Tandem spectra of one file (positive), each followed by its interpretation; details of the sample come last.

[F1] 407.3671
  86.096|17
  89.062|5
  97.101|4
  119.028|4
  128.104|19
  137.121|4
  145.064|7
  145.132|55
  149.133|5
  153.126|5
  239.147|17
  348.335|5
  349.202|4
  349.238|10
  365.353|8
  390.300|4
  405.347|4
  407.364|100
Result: Fragments with one fitting formula: 149.133 C11H17+, 97.101 C7H13+, 86.096 C5H12N+. Commonly read as 86.096 (leucine or isoleucine immonium), though other structures fit. RT 6.7 min.

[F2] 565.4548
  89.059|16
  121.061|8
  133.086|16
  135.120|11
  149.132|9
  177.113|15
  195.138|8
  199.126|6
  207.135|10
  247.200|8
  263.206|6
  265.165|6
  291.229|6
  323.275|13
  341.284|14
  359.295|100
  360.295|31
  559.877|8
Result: Fragments with one fitting formula: 149.132 C11H17+, 133.086 C6H13O3+. Commonly read as 133.086 (polyethylene glycol unit), though other structures fit. RT 6.4 min.

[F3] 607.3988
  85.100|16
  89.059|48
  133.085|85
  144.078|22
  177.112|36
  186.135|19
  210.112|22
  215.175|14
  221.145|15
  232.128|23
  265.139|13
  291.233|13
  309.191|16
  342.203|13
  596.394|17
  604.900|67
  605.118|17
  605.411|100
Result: Fragments with one fitting formula: 89.059 C4H9O2+, 85.100 C6H13+. Commonly read as 89.059 (polyethylene glycol unit), though other structures fit. RT 6.8 min.

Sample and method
Species: Homo sapiens
MS platform: maXis impact HD
This injection: method: reverse-phase C18 LC-MS, maXis Impact HD qTOF; extract: 90% ethanol-water; material: stool (fecal swab)
Title: American Gut Phase 1 - Metabolomics
